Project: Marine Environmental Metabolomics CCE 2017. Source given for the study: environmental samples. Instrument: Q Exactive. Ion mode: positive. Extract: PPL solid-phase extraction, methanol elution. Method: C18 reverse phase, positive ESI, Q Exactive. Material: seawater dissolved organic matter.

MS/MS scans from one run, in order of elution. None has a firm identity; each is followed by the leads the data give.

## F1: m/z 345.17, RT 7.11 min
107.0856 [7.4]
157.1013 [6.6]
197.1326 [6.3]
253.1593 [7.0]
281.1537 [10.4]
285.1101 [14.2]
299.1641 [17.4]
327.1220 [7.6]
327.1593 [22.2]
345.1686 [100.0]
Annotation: Small ions: 157.1013 C12H13+, 107.0856 C8H11+. No confident formula. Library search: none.

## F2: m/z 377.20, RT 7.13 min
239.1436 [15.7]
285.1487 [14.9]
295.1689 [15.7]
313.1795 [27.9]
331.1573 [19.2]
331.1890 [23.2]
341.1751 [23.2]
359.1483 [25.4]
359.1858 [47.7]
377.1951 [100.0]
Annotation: Reads as calcium adduct ion (CaC17H36NO3Cl+).

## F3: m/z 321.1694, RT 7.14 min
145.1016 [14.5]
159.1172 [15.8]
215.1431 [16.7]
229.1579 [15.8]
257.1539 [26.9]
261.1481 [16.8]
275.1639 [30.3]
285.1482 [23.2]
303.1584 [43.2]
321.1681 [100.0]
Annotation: Small ions: 159.1172 C12H15+. No confident formula. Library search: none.

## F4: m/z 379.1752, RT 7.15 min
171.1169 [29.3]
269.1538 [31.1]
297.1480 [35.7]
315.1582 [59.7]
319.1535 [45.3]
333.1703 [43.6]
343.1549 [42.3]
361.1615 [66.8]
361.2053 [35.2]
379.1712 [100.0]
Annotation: Small ions: 171.1169 C13H15+. No confident formula. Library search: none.

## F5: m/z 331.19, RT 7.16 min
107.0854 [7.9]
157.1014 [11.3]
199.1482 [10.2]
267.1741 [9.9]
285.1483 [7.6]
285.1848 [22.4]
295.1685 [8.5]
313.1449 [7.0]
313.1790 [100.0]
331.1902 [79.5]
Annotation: Small ions: 157.1014 C12H13+, 107.0854 C8H11+. No confident formula. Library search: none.

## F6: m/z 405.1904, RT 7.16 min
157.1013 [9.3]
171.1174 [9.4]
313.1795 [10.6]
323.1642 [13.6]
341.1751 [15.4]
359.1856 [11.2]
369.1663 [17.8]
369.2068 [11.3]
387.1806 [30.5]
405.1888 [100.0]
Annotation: Small ions: 171.1174 C13H15+, 157.1013 C12H13+. No confident formula. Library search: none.

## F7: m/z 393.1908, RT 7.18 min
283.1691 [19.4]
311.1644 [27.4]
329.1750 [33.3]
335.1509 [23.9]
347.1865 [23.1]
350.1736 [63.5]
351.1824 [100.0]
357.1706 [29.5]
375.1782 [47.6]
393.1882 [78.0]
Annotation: No confident formula. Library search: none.

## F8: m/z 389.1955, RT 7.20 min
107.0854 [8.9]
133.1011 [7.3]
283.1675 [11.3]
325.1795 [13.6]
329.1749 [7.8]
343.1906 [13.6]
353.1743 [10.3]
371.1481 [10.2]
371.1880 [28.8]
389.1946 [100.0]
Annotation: Small ions: 133.1011 C10H13+, 107.0854 C8H11+. No confident formula. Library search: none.

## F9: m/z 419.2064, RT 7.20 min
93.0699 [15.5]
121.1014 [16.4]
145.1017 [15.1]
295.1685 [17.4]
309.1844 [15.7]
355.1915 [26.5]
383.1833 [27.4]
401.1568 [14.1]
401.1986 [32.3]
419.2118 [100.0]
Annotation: Small ions: 121.1014 C9H13+, 93.0699 C7H9+. No confident formula. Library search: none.

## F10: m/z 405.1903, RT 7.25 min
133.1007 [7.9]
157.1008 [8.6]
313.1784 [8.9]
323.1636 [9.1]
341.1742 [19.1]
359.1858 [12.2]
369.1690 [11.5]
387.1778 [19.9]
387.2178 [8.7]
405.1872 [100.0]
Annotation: No confident formula. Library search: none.

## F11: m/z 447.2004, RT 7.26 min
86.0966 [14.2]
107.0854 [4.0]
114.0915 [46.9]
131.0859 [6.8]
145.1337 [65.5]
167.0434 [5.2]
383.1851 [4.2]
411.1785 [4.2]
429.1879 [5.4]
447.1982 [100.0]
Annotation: Small ions: 145.1337 C7H17N2O+, 131.0859 C10H11+, 114.0915 C6H12NO+, 107.0854 C8H11+, 86.0966 C5H12N+. No confident formula. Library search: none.

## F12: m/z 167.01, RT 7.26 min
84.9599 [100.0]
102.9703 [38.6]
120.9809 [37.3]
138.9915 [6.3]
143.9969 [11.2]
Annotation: Reads as calcium adduct ion (CaC3H8N2O2Na+).

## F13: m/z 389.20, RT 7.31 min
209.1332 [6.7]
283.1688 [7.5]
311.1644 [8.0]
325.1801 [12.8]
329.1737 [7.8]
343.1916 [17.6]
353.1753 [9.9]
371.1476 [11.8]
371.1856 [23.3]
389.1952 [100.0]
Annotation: Likely metal adduct ion.

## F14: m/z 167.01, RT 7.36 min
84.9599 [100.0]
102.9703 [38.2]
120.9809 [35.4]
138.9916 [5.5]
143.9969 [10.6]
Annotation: Reads as calcium adduct ion (CaC3H8N2O2Na+).

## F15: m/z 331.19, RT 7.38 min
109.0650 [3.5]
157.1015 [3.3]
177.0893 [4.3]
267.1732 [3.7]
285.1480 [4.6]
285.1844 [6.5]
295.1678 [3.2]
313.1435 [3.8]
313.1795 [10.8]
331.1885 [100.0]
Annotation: Small ions: 157.1015 C12H13+, 109.0650 C7H9O+. No confident formula. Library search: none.
